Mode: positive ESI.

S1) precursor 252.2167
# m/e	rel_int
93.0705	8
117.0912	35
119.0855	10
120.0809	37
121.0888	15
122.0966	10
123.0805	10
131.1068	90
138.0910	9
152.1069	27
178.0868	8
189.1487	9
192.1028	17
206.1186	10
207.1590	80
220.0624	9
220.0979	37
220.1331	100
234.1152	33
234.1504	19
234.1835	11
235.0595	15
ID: Tentative composition C12H30NO4+. A better scan would help confirm this. Elutes at 4.4 min.

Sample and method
Source given for the study: environmental samples
Acquired on: Q Exactive
Preparation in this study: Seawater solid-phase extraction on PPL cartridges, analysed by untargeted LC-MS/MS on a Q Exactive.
Extract: PPL solid-phase extraction
Material: coastal sea water DOM
Data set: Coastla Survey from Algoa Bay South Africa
